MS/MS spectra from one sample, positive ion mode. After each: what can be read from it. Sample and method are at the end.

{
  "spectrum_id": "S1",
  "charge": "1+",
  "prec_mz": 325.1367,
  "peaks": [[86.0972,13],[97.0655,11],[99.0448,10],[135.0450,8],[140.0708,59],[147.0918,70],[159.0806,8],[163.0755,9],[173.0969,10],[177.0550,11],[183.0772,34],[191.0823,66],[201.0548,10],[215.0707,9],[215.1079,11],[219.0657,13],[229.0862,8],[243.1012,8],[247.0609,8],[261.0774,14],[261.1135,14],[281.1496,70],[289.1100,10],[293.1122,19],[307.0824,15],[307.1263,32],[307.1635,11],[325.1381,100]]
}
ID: Neutral losses: H2O to 307.1263, CH4O to 293.1122. Small ions: 147.0918 C9H11N2+, 99.0448 C5H7O2+, 97.0655 C6H9O+, 86.0972 C5H12N+. Possible markers: 86.0972 (leucine or isoleucine immonium). Formula candidates: C13H22N2NaO6+ 0.40. Elutes at 2.9 min.

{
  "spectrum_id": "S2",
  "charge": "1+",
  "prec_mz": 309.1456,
  "peaks": [[84.0451,13,"C4H6NO+"],[95.0135,2,"C5H3O2+"],[99.0447,3,"C5H7O2+"],[106.0659,3,"C7H8N+"],[107.0498,4,"C7H7O+"],[112.0397,4,"C5H6NO2+"],[116.0710,10,"C5H10NO2+"],[120.0814,5,"C8H10N+"],[127.0392,5,"C6H7O3+"],[133.0766,3,"C8H9N2+"],[144.0659,11,"C6H10NO3+"],[152.0709,4,"C8H10NO2+"],[154.0502,12,"C7H8NO3+"],[159.0655,21,"C7H11O4+"],[166.0863,5,"C9H12NO2+"],[171.0924,3,"C11H11N2+"],[176.0927,4,"C7H14NO4+"],[186.0767,13,"C8H12NO4+"],[199.0877,7,"C12H11N2O+"],[231.1152,6],[249.1234,9,"C13H17N2O3+ loss of C2H4O2"],[259.1088,4,"C14H15N2O3+ loss of CH6O2"],[264.1250,3,"C14H18NO4+ loss of CH3NO"],[273.1223,3],[277.1193,9,"C14H17N2O4+ loss of CH4O"],[291.0938,5],[291.1345,8,"C15H19N2O4+ loss of H2O"],[309.1451,100,"C15H21N2O5+ (precursor)"]]
}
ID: Ion C15H21N2O5+, likely [M+H]+ of C15H20N2O5; structure open. Elutes at 2.8 min.

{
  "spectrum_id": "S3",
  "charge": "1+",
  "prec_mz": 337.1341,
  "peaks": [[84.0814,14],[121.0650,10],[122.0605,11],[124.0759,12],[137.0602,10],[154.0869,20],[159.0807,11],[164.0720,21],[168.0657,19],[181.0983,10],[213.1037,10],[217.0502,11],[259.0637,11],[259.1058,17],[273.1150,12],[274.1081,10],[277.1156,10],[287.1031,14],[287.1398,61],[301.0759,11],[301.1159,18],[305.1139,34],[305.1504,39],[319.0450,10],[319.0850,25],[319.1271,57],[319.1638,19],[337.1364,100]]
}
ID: Small ions: 154.0869 C8H12NO2+, 122.0605 C7H8NO+, 84.0814 C5H10N+. Possible markers: 84.0814 (lysine or pipecolate immonium). Elutes at 2.9 min.

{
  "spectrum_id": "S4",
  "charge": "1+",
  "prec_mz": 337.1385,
  "peaks": [[108.0453,3],[137.0605,3],[146.0604,8,"C9H8NO+"],[164.0709,3,"C9H10NO2+"],[168.0659,4,"C8H10NO3+"],[175.0760,4,"C11H11O2+"],[182.0825,4,"C9H12NO3+"],[189.0549,4,"C11H9O3+"],[231.0657,3],[259.1075,5,"C14H15N2O3+ loss of C2H6O3"],[273.0394,3],[273.1153,3],[275.1397,4,"C15H19N2O3+ loss of CH2O3"],[277.1184,3,"C14H17N2O4+ loss of C2H4O2"],[287.1029,78,"C15H15N2O4+ loss of CH6O2"],[291.0536,3],[291.0956,3],[291.1334,3],[301.1164,4],[305.0775,3],[305.1137,62,"C15H17N2O5+ loss of CH4O"],[305.1498,8],[319.0458,4],[319.0846,6],[319.1283,17],[319.1662,6],[320.1235,4],[337.1393,100,"C16H21N2O6+ (precursor)"]]
}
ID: Ion C16H21N2O6+, likely [M+H]+ of C16H20N2O6; structure open. Elutes at 2.7 min.

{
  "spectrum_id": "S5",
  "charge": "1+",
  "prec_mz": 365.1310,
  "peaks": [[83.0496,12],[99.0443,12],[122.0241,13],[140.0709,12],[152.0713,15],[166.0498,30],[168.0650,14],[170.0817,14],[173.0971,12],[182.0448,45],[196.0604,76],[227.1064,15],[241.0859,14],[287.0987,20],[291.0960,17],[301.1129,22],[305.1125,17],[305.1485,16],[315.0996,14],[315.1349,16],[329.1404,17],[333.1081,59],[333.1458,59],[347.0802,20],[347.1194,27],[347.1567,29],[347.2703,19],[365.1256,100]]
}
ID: Small ions: 152.0713 C8H10NO2+, 83.0496 C5H7O+. Elutes at 3.0 min.

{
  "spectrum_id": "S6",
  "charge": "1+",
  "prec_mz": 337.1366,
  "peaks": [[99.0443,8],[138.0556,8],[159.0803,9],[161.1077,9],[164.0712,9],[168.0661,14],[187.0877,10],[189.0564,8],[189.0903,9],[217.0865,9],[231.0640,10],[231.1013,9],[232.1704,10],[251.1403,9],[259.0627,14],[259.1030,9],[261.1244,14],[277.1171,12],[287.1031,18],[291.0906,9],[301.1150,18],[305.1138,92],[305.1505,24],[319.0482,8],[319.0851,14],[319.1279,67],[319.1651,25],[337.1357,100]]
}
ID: Neutral losses: H2O to 319.1279, C2H4O2 to 277.1171. Small ions: 161.1077 C10H13N2+, 138.0556 C7H8NO2+. Elutes at 2.9 min.

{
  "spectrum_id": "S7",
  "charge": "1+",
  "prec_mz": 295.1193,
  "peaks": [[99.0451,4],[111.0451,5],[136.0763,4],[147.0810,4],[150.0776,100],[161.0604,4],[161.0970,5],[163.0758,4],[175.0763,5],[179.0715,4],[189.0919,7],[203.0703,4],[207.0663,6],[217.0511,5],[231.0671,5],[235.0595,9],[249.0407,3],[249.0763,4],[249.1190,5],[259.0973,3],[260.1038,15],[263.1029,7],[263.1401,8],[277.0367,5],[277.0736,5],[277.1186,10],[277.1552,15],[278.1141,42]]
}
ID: Tentative composition C15H19O6+. A better scan would help confirm this. Elutes at 2.7 min.

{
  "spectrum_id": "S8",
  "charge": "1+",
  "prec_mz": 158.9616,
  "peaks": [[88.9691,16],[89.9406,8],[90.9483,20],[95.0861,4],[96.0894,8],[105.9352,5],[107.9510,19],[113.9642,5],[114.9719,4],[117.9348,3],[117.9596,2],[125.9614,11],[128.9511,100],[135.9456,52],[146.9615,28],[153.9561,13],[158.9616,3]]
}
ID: Reads as inorganic or metal-containing ion. Elutes at 2.8 min.

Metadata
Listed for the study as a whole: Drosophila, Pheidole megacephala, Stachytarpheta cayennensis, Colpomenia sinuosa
Instrument: Q Exactive
Preparation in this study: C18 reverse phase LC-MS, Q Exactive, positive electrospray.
This injection: method: C18 reverse phase, positive mode, Q Exactive; latitude and longitude as deposited: 21.62 N, 158.02 W; material: seawater dissolved organic matter; extract: methanol (100%)
Project: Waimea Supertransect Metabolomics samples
